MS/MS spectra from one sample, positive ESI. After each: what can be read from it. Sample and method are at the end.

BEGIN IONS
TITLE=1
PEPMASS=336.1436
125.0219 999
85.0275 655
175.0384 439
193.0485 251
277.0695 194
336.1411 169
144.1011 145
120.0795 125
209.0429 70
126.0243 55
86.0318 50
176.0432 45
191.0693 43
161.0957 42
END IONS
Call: Likely formula C17H21NO6 ([M+H]+, ion C17H22NO6+). Observed at 3.3 min.
Annotated peaks: 336.1411 C17H22NO6+ precursor; 277.0695 C14H13O6+ (loss of C3H9N); 209.0429 C10H9O5+ (loss of C7H13NO); 193.0485 C10H9O4+ (loss of C7H13NO2); 191.0693 C11H11O3+ (loss of C6H11NO3); 175.0384 C10H7O3+ (loss of C7H15NO3); 161.0957 C11H13O+ (loss of C6H9NO5); 144.1011 C7H14NO2+ (loss of C10H8O4); 125.0219 C6H5O3+; 120.0795 C8H10N+; 85.0275 C4H5O2+
Ranked candidates for C17H21NO6 [M+H]+: C[N+](C)(C)CC(CC(=O)[O-])OC(=O)c1ccc(Cc2ccco2)o1 (in silico) 0.17; C[N+](C)(C)CC(CC(=O)[O-])OC(=O)C=CC=CC(=O)c1ccco1 (in silico) 0.03; other 0.80

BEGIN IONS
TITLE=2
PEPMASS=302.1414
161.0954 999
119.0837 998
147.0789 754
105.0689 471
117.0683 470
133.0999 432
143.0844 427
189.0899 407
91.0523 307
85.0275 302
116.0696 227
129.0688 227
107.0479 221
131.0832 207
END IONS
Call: Ion formula probably C14H24NO4S+. Observed at 3.3 min.
Annotated peaks: 189.0899 C12H13O2+ (loss of C2H11NO2S); 161.0954 C11H13O+ (loss of C3H11NO3S); 147.0789 C10H11O+ (loss of C4H13NO3S); 143.0844 C11H11+ (loss of C3H13NO4S); 133.0999 C10H13+ (loss of C4H11NO4S); 129.0688 C10H9+ (loss of C4H15NO4S); 119.0837 C9H11+ (loss of C5H13NO4S); 117.0683 C9H9+ (loss of C5H15NO4S); 107.0479 C7H7O+ (loss of C7H17NO3S); 105.0689 C8H9+ (loss of C6H15NO4S); 85.0275 C4H5O2+

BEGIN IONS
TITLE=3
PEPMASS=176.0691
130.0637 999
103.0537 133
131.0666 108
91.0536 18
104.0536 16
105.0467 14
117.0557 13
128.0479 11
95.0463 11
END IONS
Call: Likely Indole-3-acetic acid, O=C(O)Cc1c[nH]c2ccccc12 (C10H9NO2, [M+H]+). Observed at 3.3 min.
Annotated peaks: 130.0637 C9H8N+ indolylmethyl (quinolinium); 103.0537 C8H7+ (loss of C2H3NO2)
Ranked candidates for C10H9NO2 [M+H]+: Indole-3-acetic acid, O=C(O)Cc1c[nH]c2ccccc12 0.71; other 0.29

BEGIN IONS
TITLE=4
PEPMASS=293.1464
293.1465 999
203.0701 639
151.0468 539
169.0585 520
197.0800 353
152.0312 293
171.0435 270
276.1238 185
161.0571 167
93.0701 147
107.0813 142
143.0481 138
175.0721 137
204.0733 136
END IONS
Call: Likely formula C13H22N2O4 ([M+Na]+, ion C13H22N2NaO4+). Likely class: Carboxylic acids and derivatives. Observed at 3.4 min.
Annotated peaks: 293.1465 C13H22N2NaO4+ precursor; 197.0800 C10H13O4+ (loss of C3H9N2Na); 175.0721 C9H12NaO2+ (loss of C4H10N2O2); 169.0585 C7H9N2O3+ (loss of C6H13NaO); 152.0312 C5H7NNaO3+ (loss of C8H15NO); 151.0468 C5H8N2NaO2+ (loss of C8H14O2); 143.0481 C10H7O+ (loss of C3H15N2NaO3); 93.0701 C7H9+

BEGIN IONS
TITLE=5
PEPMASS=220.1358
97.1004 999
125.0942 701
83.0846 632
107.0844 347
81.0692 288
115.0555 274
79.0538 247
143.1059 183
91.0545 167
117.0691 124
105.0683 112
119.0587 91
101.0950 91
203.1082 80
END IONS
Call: Ion formula probably C10H22NO2S+. The call may need more than this one scan. Observed at 3.5 min.
Annotated peaks: 203.1082 C10H19O2S+ (loss of NH3); 143.1059 C8H15O2+ (loss of C2H7NS); 125.0942 C8H13O+ (loss of C2H9NOS); 117.0691 C9H9+ (loss of CH13NO2S); 107.0844 C8H11+ (loss of C2H11NO2S); 105.0683 C8H9+ (loss of C2H13NO2S); 101.0950 C6H13O+ (loss of C4H9NOS); 97.1004 C7H13+ (loss of C3H9NO2S); 83.0846 C6H11+ (loss of C4H11NO2S); 81.0692 C6H9+ (loss of C4H13NO2S); 79.0538 C6H7+ (loss of C4H15NO2S)

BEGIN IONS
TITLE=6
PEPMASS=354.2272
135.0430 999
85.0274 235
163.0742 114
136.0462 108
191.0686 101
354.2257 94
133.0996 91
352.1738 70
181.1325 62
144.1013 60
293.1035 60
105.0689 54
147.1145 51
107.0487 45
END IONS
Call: Ion formula probably C19H32NO5+. Observed at 3.5 min.
Annotated peaks: 354.2257 C19H32NO5+ precursor; 191.0686 C11H11O3+ (loss of C8H21NO2); 163.0742 C10H11O2+ (loss of C9H21NO3); 144.1013 C7H14NO2+; 135.0430 C8H7O2+; 133.0996 C10H13+; 107.0487 C7H7O+; 105.0689 C8H9+; 85.0274 C4H5O2+

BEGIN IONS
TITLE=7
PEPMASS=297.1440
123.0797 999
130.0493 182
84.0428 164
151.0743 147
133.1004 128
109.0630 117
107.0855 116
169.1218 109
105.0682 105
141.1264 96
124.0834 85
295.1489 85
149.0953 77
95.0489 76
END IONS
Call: Ion formula probably C14H21N2O5+. The call may need more than this one scan. Observed at 3.5 min.
Annotated peaks: 169.1218 C10H17O2+ (loss of C4H4N2O3); 151.0743 C9H11O2+ (loss of C5H10N2O3); 149.0953 C10H13O+ (loss of C4H8N2O4); 141.1264 C9H17O+ (loss of C5H4N2O4); 133.1004 C10H13+ (loss of C4H8N2O5); 130.0493 C5H8NO3+ (loss of C9H13NO2); 123.0797 C8H11O+ (loss of C6H10N2O4); 109.0630 C7H9O+ (loss of C7H12N2O4); 107.0855 C8H11+ (loss of C6H10N2O5); 105.0682 C8H9+ (loss of C6H12N2O5); 95.0489 C6H7O+; 84.0428 C4H6NO+

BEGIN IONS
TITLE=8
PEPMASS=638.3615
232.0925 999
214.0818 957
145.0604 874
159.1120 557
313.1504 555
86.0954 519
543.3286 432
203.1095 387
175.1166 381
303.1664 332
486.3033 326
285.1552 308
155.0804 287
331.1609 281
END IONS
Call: By mass alone: 155.0804 C7H11N2O2+, 86.0954 C5H12N+. Observed at 3.5 min.

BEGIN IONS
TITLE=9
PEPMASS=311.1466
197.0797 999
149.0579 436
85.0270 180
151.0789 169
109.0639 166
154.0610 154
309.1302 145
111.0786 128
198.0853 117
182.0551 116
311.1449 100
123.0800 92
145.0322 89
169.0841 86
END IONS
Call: Ion formula probably C16H23O6+. A better scan would help confirm this. Observed at 3.5 min.
Annotated peaks: 311.1449 C16H23O6+ precursor; 197.0797 C10H13O4+ (loss of C6H10O2); 182.0551 C9H10O4+•; 169.0841 C9H13O3+ (loss of C7H10O3); 154.0610 C8H10O3+•; 149.0579 C9H9O2+ (loss of C7H14O4); 123.0800 C8H11O+ (loss of C8H12O5); 111.0786 C7H11O+; 109.0639 C7H9O+; 85.0270 C4H5O2+
Ranked candidates for C16H22O6 [M+H]+: CC1=C(C(=O)O)OC2OC3(C)CCC4C(C)CCC1C24OO3 0.11; CC1CCC2C(C3CO3)C(=O)OC3OC4(C)CCC1C32OO4 0.05; other 0.84

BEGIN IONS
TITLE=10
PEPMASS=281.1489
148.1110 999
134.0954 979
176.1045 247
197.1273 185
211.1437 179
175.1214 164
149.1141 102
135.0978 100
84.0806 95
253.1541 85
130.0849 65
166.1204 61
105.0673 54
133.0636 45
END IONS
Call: Likely formula C14H20N2O4 ([M+H]+, ion C14H21N2O4+). Observed at 3.6 min.
Annotated peaks: 197.1273 C10H17N2O2+ (loss of C4H4O2); 175.1214 C11H15N2+ (loss of C3H6O4); 166.1204 C10H16NO+ (loss of C4H5NO3); 148.1110 C10H14N+ (loss of C4H7NO4); 134.0954 C9H12N+ (loss of C5H9NO4); 133.0636 C9H9O+ (loss of C5H12N2O3); 130.0849 C6H12NO2+ (loss of C8H9NO2); 84.0806 C5H10N+ (loss of C9H11NO4)
Ranked candidates for C14H20N2O4 [M+H]+: CC(=O)NC(CCCCn1c(C)ccc1C=O)C(=O)O (in silico) 0.17; other 0.83

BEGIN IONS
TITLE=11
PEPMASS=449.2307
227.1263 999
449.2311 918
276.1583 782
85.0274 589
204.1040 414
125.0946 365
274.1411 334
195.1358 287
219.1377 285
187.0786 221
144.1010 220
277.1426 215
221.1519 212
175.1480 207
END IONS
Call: By mass alone: 144.1010 C7H14NO2+, 85.0274 C4H5O2+. Observed at 3.6 min.

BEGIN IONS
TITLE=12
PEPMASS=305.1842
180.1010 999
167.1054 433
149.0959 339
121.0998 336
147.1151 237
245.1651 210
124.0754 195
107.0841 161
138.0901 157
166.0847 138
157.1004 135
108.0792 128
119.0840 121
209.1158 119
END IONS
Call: The ion is C17H25N2O3+. A better scan would help confirm this. Observed at 3.6 min.
Annotated peaks: 209.1158 C12H17O3+ (loss of C5H8N2); 180.1010 C10H14NO2+ (loss of C7H11NO); 167.1054 C10H15O2+ (loss of C7H10N2O); 166.0847 C9H12NO2+ (loss of C8H13NO); 157.1004 C12H13+ (loss of C5H12N2O3); 147.1151 C11H15+ (loss of C6H10N2O3); 138.0901 C8H12NO+ (loss of C9H13NO2); 124.0754 C7H10NO+ (loss of C10H15NO2); 121.0998 C9H13+ (loss of C8H12N2O3); 119.0840 C9H11+ (loss of C8H14N2O3); 108.0792 C7H10N+ (loss of C10H15NO3); 107.0841 C8H11+ (loss of C9H14N2O3)

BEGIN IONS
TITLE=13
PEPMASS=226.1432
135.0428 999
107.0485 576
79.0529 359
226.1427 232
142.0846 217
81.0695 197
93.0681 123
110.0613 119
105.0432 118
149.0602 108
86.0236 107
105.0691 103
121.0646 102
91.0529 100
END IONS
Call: Ion formula probably C12H20NO3+. The call may need more than this one scan. Observed at 3.7 min.
Annotated peaks: 226.1427 C12H20NO3+ precursor; 142.0846 C7H12NO2+ (loss of C5H8O); 121.0646 C8H9O+ (loss of C4H11NO2); 107.0485 C7H7O+ (loss of C5H13NO2); 105.0691 C8H9+ (loss of C4H11NO3); 93.0681 C7H9+ (loss of C5H11NO3); 91.0529 C7H7+ (loss of C5H13NO3); 86.0236 C3H4NO2+ (loss of C9H16O); 81.0695 C6H9+ (loss of C6H11NO3); 79.0529 C6H7+ (loss of C6H13NO3)

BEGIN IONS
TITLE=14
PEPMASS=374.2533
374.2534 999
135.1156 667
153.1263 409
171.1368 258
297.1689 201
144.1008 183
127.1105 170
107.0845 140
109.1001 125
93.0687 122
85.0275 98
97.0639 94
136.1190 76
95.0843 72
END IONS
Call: Formula candidates: C19H36NO6+ (86% of fragment height). Assuming C19H36NO6+: peaks explained: 171.1368 C10H19O2+, 153.1263 C10H17O+, 144.1008 C7H14NO2+, 135.1156 C10H15+, 127.1105 C8H15O+, 109.1001 C8H13+, 107.0845 C8H11+, 97.0639 C6H9O+, 95.0843 C7H11+, 93.0687 C7H9+, 85.0275 C4H5O2+. Observed at 3.7 min.

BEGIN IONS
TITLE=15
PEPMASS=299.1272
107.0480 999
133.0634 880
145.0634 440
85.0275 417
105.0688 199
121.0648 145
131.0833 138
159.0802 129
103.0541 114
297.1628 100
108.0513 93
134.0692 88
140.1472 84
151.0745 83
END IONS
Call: [M+H]+ of C18H18O4; probably Enterolactone, O=C1OCC(Cc2cccc(O)c2)C1Cc1cccc(O)c1 or a near isomer. Observed at 3.7 min.
Annotated peaks: 151.0745 C9H11O2+ (loss of C9H8O2); 145.0634 C10H9O+ (loss of C8H10O3); 133.0634 C9H9O+ (loss of C9H10O3); 107.0480 C7H7O+ (loss of C11H12O3); 105.0688 C8H9+ (loss of C10H10O4); 103.0541 C8H7+ (loss of C10H12O4); 85.0275 C4H5O2+
Ranked candidates for C18H18O4 [M+H]+: Enterolactone, O=C1OCC(Cc2cccc(O)c2)C1Cc1cccc(O)c1 0.14; other 0.86

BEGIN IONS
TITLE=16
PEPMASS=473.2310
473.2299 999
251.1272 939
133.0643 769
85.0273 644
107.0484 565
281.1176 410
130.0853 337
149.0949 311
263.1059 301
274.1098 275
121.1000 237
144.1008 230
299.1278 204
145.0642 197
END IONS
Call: By mass alone: 149.0949 C10H13O+, 144.1008 C7H14NO2+, 130.0853 C6H12NO2+, 121.1000 C9H13+, 107.0484 C7H7O+, 85.0273 C4H5O2+. Observed at 3.7 min.

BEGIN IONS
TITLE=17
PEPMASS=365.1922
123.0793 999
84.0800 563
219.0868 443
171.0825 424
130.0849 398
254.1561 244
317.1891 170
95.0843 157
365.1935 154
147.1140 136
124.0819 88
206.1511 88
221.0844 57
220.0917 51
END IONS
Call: Likely formula C16H32N2O3S2 ([M+H]+, ion C16H33N2O3S2+). Observed at 3.7 min.
Annotated peaks: 365.1935 C16H33N2O3S2+ precursor; 254.1561 C14H24NOS+ (loss of C2H9NO2S); 206.1511 C13H20NO+ (loss of C3H13NO2S2); 171.0825 C9H15OS+ (loss of C7H18N2O2S); 130.0849 C6H12NO2+; 123.0793 C8H11O+; 95.0843 C7H11+; 84.0800 C5H10N+
Ranked candidates for C16H32N2O3S2 [M+H]+: CSCCC(CCCCC(=O)NCCCCC(N)C(=O)O)SC (in silico) 0.18; other 0.82

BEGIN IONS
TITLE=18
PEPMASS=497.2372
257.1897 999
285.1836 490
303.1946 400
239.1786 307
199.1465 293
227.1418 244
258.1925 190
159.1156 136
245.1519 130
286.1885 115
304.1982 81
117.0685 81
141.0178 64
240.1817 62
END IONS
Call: Likely formula C25H36O10 ([M+H]+, ion C25H37O10+). Observed at 3.8 min.

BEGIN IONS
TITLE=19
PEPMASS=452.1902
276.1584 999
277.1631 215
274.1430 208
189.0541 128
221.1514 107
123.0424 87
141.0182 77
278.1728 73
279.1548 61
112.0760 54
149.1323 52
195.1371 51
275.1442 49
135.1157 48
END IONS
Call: Likely formula C22H29NO9 ([M+H]+, ion C22H30NO9+). A better scan would help confirm this. Observed at 3.8 min.
Annotated peaks: 278.1728 C16H24NO3+ (loss of C6H6O6); 276.1584 C16H22NO3+ (loss of C6H8O6); 221.1514 C14H21O2+; 195.1371 C12H19O2+; 135.1157 C10H15+; 123.0424 C7H7O2+

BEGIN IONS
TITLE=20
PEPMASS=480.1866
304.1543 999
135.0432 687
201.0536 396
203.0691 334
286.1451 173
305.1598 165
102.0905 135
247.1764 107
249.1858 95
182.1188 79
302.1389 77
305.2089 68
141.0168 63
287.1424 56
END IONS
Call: Neutral losses: C6H8O6 to 304.1543. By mass alone: 102.0905 C5H12NO+. Observed at 3.8 min.

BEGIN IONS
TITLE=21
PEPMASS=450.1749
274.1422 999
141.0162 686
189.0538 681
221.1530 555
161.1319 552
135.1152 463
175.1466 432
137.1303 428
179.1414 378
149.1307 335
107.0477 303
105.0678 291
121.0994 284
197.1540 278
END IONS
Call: Likely formula C22H27NO9 ([M+H]+, ion C22H28NO9+). A better scan would help confirm this. Observed at 3.9 min.
Annotated peaks: 274.1422 C16H20NO3+ (loss of C6H8O6); 189.0538 C11H9O3+; 179.1414 C12H19O+; 175.1466 C13H19+; 161.1319 C12H17+; 149.1307 C11H17+; 141.0162 C6H5O4+; 135.1152 C10H15+; 121.0994 C9H13+; 107.0477 C7H7O+
Ranked candidates for C22H27NO9 [M+H]+: O=C(O)C1OC(Oc2cc(C=CC=CC(=O)N3CCCCC3)ccc2O)C(O)C(O)C1O 0.17; O=C(O)C1OC(Oc2ccc(C=CC=CC(=O)N3CCCCC3)cc2O)C(O)C(O)C1O (in silico) 0.06; other 0.77

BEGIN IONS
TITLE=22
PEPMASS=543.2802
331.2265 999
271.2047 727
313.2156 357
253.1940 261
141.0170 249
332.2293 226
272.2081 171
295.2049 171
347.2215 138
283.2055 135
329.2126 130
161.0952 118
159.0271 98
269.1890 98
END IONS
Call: Ion formula probably C27H43O11+. The call may need more than this one scan. Observed at 3.9 min.

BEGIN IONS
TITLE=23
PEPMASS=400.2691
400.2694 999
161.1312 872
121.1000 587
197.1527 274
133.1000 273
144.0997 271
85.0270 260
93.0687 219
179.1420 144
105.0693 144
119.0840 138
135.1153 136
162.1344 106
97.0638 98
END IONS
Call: Formula candidates: C21H38NO6+ (87% of fragment height). Assuming C21H38NO6+: peaks explained: 197.1527 C12H21O2+, 179.1420 C12H19O+, 161.1312 C12H17+, 135.1153 C10H15+, 133.1000 C10H13+, 121.1000 C9H13+, 119.0840 C9H11+, 105.0693 C8H9+, 97.0638 C6H9O+, 93.0687 C7H9+, 85.0270 C4H5O2+. Observed at 3.9 min.

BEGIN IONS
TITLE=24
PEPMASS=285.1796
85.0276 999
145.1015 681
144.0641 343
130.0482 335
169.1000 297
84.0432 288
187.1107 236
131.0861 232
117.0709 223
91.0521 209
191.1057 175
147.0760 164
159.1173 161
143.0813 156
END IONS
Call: Likely formula C14H24N2O4 ([M+H]+, ion C14H25N2O4+). A better scan would help confirm this. Observed at 3.9 min.
Annotated peaks: 191.1057 C12H15O2+ (loss of C2H10N2O2); 187.1107 C13H15O+ (loss of CH10N2O3); 169.1000 C13H13+ (loss of CH12N2O4); 147.0760 C5H11N2O3+ (loss of C9H14O); 144.0641 C6H10NO3+ (loss of C8H15NO); 130.0482 C5H8NO3+ (loss of C9H17NO); 85.0276 C4H5O2+; 84.0432 C4H6NO+
Ranked candidates: CCCCCC=CC(=O)NC(CCC(N)=O)C(=O)OC as [M+H]+ (in silico) 0.12; CCCCCC(O)CC(=O)NC(CCC(N)=O)C(=O)OC as [M+H-H2O]+ (in silico) 0.04; other 0.84

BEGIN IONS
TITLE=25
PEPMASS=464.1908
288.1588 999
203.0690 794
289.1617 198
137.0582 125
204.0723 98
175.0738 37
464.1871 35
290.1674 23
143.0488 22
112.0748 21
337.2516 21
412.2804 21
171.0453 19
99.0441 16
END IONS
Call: The ion is C23H30NO9+. Observed at 4.0 min.

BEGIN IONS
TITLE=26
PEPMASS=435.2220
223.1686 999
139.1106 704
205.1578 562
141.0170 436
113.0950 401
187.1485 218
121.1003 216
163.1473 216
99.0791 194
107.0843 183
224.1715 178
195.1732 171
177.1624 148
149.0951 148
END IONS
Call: Likely formula C20H34O10 ([M+H]+, ion C20H35O10+). Likely class: Fatty Acyls. Observed at 4.0 min.
Annotated peaks: 205.1578 C14H21O+; 195.1732 C13H23O+; 177.1624 C13H21+; 163.1473 C12H19+; 149.0951 C10H13O+; 141.0170 C6H5O4+; 139.1106 C9H15O+; 121.1003 C9H13+; 113.0950 C7H13O+; 107.0843 C8H11+; 99.0791 C6H11O+

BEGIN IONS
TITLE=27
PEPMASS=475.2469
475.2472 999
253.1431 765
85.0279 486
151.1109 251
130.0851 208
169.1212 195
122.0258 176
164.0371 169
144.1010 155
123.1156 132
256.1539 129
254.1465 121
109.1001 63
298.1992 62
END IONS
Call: By mass alone: 169.1212 C10H17O2+, 151.1109 C10H15O+, 144.1010 C7H14NO2+, 123.1156 C9H15+, 109.1001 C8H13+, 85.0279 C4H5O2+. Observed at 4.0 min.

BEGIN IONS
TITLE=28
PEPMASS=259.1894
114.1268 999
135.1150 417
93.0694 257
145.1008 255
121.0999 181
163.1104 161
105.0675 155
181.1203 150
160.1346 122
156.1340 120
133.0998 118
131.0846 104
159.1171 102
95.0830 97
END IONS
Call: Ion formula probably C14H27O4+. Observed at 4.0 min.
Annotated peaks: 181.1203 C11H17O2+ (loss of C3H10O2); 163.1104 C11H15O+ (loss of C3H12O3); 145.1008 C11H13+ (loss of C3H14O4); 135.1150 C10H15+ (loss of C4H12O4); 133.0998 C10H13+ (loss of C4H14O4); 131.0846 C10H11+ (loss of C4H16O4); 121.0999 C9H13+ (loss of C5H14O4); 93.0694 C7H9+ (loss of C7H18O4)
Ranked candidates for C14H26O4 [M+H]+: COCC=CC1(O)CCCCC1CC(OC)OC 0.14; other 0.86

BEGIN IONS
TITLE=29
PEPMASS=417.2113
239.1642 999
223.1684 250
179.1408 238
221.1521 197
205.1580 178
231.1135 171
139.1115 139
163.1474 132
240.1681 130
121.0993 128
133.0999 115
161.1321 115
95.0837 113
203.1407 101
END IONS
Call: Ion formula probably C20H33O9+. A better scan would help confirm this. Observed at 4.0 min.
Annotated peaks: 223.1684 C14H23O2+ (loss of C6H10O7); 221.1521 C14H21O2+ (loss of C6H12O7); 205.1580 C14H21O+; 203.1407 C14H19O+; 179.1408 C12H19O+; 163.1474 C12H19+; 139.1115 C9H15O+; 133.0999 C10H13+; 121.0993 C9H13+; 95.0837 C7H11+

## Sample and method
Sample origin: Homo sapiens
MS platform: maXis
Study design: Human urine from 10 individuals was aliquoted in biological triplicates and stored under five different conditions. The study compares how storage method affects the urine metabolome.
This injection: material: urine; treatment: storage in freezer for 3 months
Data set: Urine Storage Study 5.16.22
